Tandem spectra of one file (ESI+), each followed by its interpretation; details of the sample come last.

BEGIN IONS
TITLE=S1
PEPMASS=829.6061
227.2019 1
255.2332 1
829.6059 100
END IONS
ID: Ion C44H86NaO12+, likely [M+Na]+ of C44H86O12; structure open. This ion alone may not settle the call. Elutes at 10.9 min.
Assigned peaks: 829.6059 precursor; 255.2332 C16H31O2+; 227.2019 C14H27O2+

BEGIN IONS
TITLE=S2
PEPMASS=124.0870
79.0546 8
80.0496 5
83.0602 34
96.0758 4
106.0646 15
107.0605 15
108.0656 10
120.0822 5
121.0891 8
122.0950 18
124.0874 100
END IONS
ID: Ion formula C6H10N3+; adduct and structure open. Elutes at 13.2 min.

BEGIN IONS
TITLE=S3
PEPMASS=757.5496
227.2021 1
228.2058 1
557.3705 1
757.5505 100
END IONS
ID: Tentatively CCCCCCCCCCCC(=O)OCCOCCOCCOCCOCCOCCOCCOCCOC(=O)CCCCCCCCCCC or a related isomer (C40H78O11, [M+Na]+). This ion alone may not settle the call. Elutes at 10.5 min.
Assigned peaks: 757.5505 precursor; 557.3705 C28H54NaO9+; 227.2021 C14H27O2+

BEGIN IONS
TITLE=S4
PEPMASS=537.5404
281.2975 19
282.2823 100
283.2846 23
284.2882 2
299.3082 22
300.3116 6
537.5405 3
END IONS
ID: Ion formula C34H69N2O2+; adduct and structure open. Much of the strong signal is not assigned to this ion. Elutes at 12.0 min.

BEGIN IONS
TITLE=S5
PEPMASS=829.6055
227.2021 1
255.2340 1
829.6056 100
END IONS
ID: Ion C44H86NaO12+, likely [M+Na]+ of C44H86O12; structure open. This ion alone may not settle the call. Elutes at 10.9 min.
Assigned peaks: 829.6056 precursor; 255.2340 C16H31O2+; 227.2021 C14H27O2+

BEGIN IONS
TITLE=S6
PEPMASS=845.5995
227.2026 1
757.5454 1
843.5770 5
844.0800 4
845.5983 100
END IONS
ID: Tentative composition C44H86NaO13+. This ion alone may not settle the call. Elutes at 10.5 min.

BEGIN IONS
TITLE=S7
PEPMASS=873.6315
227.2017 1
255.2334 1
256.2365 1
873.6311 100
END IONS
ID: Ion C46H90NaO13+, likely [M+Na]+ of C46H90O13; structure open. Likely class: Glycerolipids. This ion alone may not settle the call. Elutes at 10.9 min.
Assigned peaks: 873.6311 precursor; 255.2334 C16H31O2+; 227.2017 C14H27O2+

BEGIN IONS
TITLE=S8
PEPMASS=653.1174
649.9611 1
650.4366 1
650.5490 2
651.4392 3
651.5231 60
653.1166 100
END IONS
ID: Likely inorganic or metal-containing ion. Elutes at 12.4 min.

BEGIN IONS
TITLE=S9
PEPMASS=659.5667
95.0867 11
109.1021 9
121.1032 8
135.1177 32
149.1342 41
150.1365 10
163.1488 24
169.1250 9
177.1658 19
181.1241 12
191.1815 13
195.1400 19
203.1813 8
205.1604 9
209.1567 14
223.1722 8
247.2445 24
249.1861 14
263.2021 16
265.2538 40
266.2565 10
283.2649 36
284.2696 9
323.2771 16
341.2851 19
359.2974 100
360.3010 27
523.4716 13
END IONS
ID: Tentative composition C42H75O5+. A better scan would help confirm this. Elutes at 11.3 min.
Assigned peaks: 523.4716 C33H63O4+; 359.2974 C24H39O2+; 341.2851 C24H37O+; 283.2649 C18H35O2+; 265.2538 C18H33O+; 263.2021 C17H27O2+; 249.1861 C16H25O2+; 247.2445 C18H31+; 205.1604 C14H21O+; 203.1813 C15H23+; 195.1400 C12H19O2+; 191.1815 C14H23+; 181.1241 C11H17O2+; 163.1488 C12H19+; 149.1342 C11H17+; 135.1177 C10H15+; 109.1021 C8H13+; 95.0867 C7H11+

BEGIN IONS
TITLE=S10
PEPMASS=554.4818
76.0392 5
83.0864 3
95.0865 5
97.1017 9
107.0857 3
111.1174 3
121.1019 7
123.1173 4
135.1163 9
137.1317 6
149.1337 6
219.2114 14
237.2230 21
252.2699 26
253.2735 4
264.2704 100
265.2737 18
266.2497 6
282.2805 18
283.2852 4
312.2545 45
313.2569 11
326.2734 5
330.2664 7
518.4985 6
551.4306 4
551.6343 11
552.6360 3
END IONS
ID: Tentatively CC(C)CCCCCCCCCCCC(=O)OC(CCCCCCCCCCC(C)C)CC(=O)NCC(=O)O or a related isomer (C33H63NO5, [M+H]+). Likely class: Carboxylic acids and derivatives. A better scan would help confirm this. Elutes at 11.1 min.
Assigned peaks: 330.2664 C18H36NO4+; 312.2545 C18H34NO3+; 282.2805 C18H36NO+; 266.2497 C17H32NO+; 264.2704 C18H34N+; 252.2699 C17H34N+; 237.2230 C16H29O+; 219.2114 C16H27+; 149.1337 C11H17+; 137.1317 C10H17+; 135.1163 C10H15+; 121.1019 C9H13+; 97.1017 C7H13+; 95.0865 C7H11+; 76.0392 C2H6NO2+
Candidates for C33H63NO5 [M+H]+, with the chance of each: Topostin B-553, CCCCCCCCCCCCCC(CC(=O)NCC(=O)O)OC(=O)CCCCCCCCCCCC(C)C, p=8%; CC(C)CCCCCCCCCCCC(=O)OC(CCCCCCCCCCC(C)C)CC(=O)NCC(=O)O, p=8%; NAGly 15:0/16:0, CCCCCCCCCCCCCCC(=O)OC(CCCCCCCC)CCCCCCC(=O)NCC(=O)O, p=4%; not listed, p=80%

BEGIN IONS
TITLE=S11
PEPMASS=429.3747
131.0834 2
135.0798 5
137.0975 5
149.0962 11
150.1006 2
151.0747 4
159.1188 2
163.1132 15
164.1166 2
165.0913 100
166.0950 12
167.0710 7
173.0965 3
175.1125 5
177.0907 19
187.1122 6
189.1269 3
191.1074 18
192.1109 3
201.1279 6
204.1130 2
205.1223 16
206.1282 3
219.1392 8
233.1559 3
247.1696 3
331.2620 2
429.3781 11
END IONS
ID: Tentative composition C29H49O2+. A better scan would help confirm this. Elutes at 10.8 min.
Assigned peaks: 219.1392 C14H19O2+; 205.1223 C13H17O2+; 201.1279 C14H17O+; 191.1074 C12H15O2+; 187.1122 C13H15O+; 177.0907 C11H13O2+; 175.1125 C12H15O+; 165.0913 C10H13O2+; 163.1132 C11H15O+; 149.0962 C10H13O+; 137.0975 C9H13O+; 135.0798 C9H11O+
Candidates for C29H48O2 [M+H]+, with the chance of each: C=C(C)CCCC(C)CCCC(C)CCCC1(C)CCc2c(C)c(O)c(C)c(C)c2O1, p=28%; not listed, p=72%

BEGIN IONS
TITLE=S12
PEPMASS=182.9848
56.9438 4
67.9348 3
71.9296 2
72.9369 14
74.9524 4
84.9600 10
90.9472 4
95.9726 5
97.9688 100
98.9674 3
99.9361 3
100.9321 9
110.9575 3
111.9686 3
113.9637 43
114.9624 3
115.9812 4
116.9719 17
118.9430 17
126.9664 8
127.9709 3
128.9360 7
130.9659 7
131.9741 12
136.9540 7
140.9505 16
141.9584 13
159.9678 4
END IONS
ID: Likely inorganic or metal-containing ion. Elutes at 13.4 min.

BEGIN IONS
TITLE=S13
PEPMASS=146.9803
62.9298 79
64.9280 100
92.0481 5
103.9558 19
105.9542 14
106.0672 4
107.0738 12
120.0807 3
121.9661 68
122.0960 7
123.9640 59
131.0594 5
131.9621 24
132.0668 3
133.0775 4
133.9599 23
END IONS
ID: Likely inorganic or metal-containing ion. Elutes at 13.2 min.

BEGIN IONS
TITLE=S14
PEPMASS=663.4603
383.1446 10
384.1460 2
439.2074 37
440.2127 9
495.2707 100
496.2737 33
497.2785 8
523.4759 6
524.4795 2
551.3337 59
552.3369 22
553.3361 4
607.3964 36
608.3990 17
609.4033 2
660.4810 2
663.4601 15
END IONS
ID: [M+H]+ of C42H63O4P, probably Tris(2,4-di-tert-butylphenyl)phosphate, CC(C)(C)c1ccc(OP(=O)(Oc2ccc(C(C)(C)C)cc2C(C)(C)C)Oc2ccc(C(C)(C)C)cc2C(C)(C)C)c(C(C)(C)C)c1. Likely class: Organic phosphoric acids and derivatives. Elutes at 12.0 min.
Assigned peaks: 663.4601 precursor; 607.3964 C38H56O4P+ (C4H8 lost); 551.3337 C34H48O4P+; 495.2707 C30H40O4P+; 439.2074 C26H32O4P+; 383.1446 C22H24O4P+
Candidates for C42H63O4P [M+H]+, with the chance of each: Tris(2,4-di-tert-butylphenyl)phosphate, CC(C)(C)c1ccc(OP(=O)(Oc2ccc(C(C)(C)C)cc2C(C)(C)C)Oc2ccc(C(C)(C)C)cc2C(C)(C)C)c(C(C)(C)C)c1, p=84%; not listed, p=16%

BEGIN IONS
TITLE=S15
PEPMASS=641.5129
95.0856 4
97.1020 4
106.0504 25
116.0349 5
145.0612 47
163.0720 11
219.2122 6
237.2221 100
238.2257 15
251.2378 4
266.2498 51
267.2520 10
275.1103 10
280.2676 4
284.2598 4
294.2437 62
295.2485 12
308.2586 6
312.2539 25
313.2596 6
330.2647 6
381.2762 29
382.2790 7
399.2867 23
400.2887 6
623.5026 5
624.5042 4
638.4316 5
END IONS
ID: Ion C36H69N2O7+, likely [M+H]+ of C36H68N2O7; structure open. A better scan would help confirm this. Elutes at 10.7 min.
Assigned peaks: 623.5026 C36H67N2O6+ (H2O lost); 399.2867 C21H39N2O5+; 381.2762 C21H37N2O4+; 330.2647 C18H36NO4+; 312.2539 C18H34NO3+; 308.2586 C19H34NO2+; 294.2437 C18H32NO2+; 275.1103 C12H19O7+; 266.2498 C17H32NO+; 237.2221 C16H29O+; 219.2122 C16H27+; 163.0720 C5H11N2O4+; 145.0612 C5H9N2O3+; 116.0349 C4H6NO3+; 106.0504 C3H8NO3+; 97.1020 C7H13+
Candidates for C36H68N2O7 [M+H]+, with the chance of each: Topostin D (D640), CCCCCCCCCCCCCC(CC(=O)NCC(=O)NC(CO)C(=O)O)OC(=O)CCCCCCCCCCCC(C)C, p=13%; CC(C)CCCCCCCCCCCC(=O)OC(CCCCCCCCCCC(C)C)CC(=O)NCC(=O)NC(CO)C(=O)O, p=13%; NAGlySer 15:0/16:0, CCCCCCCCCCCCCCC(=O)OC(CCCCCCCC)CCCCCCC(=O)NCC(=O)NC(CO)C(=O)O, p=8%; not listed, p=66%

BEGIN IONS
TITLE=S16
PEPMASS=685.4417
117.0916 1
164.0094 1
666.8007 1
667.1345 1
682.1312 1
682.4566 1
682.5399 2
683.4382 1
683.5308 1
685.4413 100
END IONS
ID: Tentative composition C42H63NaO4P+. This ion alone may not settle the call. Elutes at 11.9 min.

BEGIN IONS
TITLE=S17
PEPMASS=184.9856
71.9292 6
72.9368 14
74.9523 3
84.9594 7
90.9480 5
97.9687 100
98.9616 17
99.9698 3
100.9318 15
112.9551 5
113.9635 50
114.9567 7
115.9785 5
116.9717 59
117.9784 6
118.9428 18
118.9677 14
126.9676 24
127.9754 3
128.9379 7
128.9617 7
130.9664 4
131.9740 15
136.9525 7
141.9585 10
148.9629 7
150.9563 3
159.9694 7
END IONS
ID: Likely inorganic or metal-containing ion. Elutes at 13.3 min.

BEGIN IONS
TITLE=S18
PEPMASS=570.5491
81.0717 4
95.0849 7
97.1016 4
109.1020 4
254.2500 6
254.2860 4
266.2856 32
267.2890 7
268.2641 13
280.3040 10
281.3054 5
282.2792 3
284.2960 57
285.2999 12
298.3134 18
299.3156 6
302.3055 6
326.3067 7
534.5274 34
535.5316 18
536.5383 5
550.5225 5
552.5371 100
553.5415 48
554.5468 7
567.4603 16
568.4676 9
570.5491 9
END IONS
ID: Tentatively the lipid Cer 35:0;O3 (C35H71NO4, [M+H]+). Elutes at 11.2 min.
Assigned peaks: 570.5491 precursor; 552.5371 C35H70NO3+ (H2O lost); 534.5274 C35H68NO2+ (2 H2O lost); 326.3067 C20H40NO2+; 302.3055 C18H40NO2+; 298.3134 C19H40NO+; 284.2960 C18H38NO+; 268.2641 C17H34NO+; 266.2856 C18H36N+; 254.2860 C17H36N+; 254.2500 C16H32NO+; 97.1016 C7H13+; 95.0849 C7H11+

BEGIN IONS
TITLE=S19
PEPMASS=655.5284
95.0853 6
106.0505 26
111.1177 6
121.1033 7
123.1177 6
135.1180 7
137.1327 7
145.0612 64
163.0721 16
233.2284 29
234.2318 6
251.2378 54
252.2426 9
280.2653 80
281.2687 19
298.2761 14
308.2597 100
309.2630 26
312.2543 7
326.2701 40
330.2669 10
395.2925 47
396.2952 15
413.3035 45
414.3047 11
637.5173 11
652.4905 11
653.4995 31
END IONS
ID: Ion C37H71N2O7+, likely [M+H]+ of C37H70N2O7; structure open. Likely class: Carboxylic acids and derivatives. A better scan would help confirm this. Elutes at 10.8 min.
Assigned peaks: 637.5173 C37H69N2O6+ (H2O lost); 413.3035 C22H41N2O5+; 395.2925 C22H39N2O4+; 326.2701 C19H36NO3+; 312.2543 C18H34NO3+; 308.2597 C19H34NO2+; 298.2761 C18H36NO2+; 280.2653 C18H34NO+; 251.2378 C17H31O+; 233.2284 C17H29+; 163.0721 C5H11N2O4+; 145.0612 C5H9N2O3+; 137.1327 C10H17+; 135.1180 C10H15+; 123.1177 C9H15+; 111.1177 C8H15+; 106.0505 C3H8NO3+; 95.0853 C7H11+
Candidates for C37H70N2O7 [M+H]+, with the chance of each: CC(C)CCCCCCCCCCCC(=O)OC(CCCCCCCCCCCC(C)C)CC(=O)NCC(=O)NC(CO)C(=O)O, p=44%; NAGlySer 15:0/17:0, CCCCCCCCCCCCCCC(=O)OC(CCCCCCCC)CCCCCCCC(=O)NCC(=O)NC(CO)C(=O)O, p=5%; not listed, p=51%

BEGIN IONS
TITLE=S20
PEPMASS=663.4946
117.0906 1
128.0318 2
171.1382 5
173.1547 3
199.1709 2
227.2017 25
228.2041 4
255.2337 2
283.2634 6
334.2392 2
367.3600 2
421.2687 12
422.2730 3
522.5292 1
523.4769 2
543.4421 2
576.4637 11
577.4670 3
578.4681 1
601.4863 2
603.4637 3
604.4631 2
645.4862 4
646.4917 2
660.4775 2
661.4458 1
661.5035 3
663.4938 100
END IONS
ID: Tentatively Topostin D (D640), CCCCCCCCCCCCCC(CC(=O)NCC(=O)NC(CO)C(=O)O)OC(=O)CCCCCCCCCCCC(C)C or a related isomer (C36H68N2O7, [M+Na]+). Likely class: Carboxylic acids and derivatives. A better scan would help confirm this. Elutes at 10.7 min.
Assigned peaks: 663.4938 precursor; 645.4862 C36H66N2NaO6+ (H2O lost); 604.4631 C36H62NO6+ (H6NNaO lost); 522.5292 C34H68NO2+; 421.2687 C21H38N2NaO5+; 367.3600 C24H47O2+; 334.2392 C20H32NO3+; 283.2634 C18H35O2+; 255.2337 C16H31O2+; 227.2017 C14H27O2+; 199.1709 C12H23O2+; 173.1547 C10H21O2+; 171.1382 C10H19O2+; 128.0318 C3H7NNaO3+; 117.0906 C6H13O2+
Candidates for C36H68N2O7 [M+Na]+, with the chance of each: CC(C)CCCCCCCCCCCC(=O)OC(CCCCCCCCCCC(C)C)CC(=O)NCC(=O)NC(CO)C(=O)O, p=27%; Topostin D (D640), CCCCCCCCCCCCCC(CC(=O)NCC(=O)NC(CO)C(=O)O)OC(=O)CCCCCCCCCCCC(C)C, p=9%; NAGlySer 15:0/16:0, CCCCCCCCCCCCCCC(=O)OC(CCCCCCCC)CCCCCCC(=O)NCC(=O)NC(CO)C(=O)O, p=3%; not listed, p=61%

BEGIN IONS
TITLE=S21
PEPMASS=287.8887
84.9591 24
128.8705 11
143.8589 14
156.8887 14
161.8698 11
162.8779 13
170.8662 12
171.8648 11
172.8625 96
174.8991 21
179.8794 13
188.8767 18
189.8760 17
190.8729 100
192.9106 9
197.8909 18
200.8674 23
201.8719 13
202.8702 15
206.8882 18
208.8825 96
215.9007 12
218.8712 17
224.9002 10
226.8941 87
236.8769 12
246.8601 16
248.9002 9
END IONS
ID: Likely inorganic or metal-containing ion. Elutes at 13.3 min.

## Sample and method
Species: Homo sapiens
MS platform: maXis
Preparation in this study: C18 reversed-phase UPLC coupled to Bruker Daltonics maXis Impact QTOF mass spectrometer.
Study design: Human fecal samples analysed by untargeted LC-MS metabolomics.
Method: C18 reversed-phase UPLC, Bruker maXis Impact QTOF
Material: feces
Title: ONR - Human- QTOF
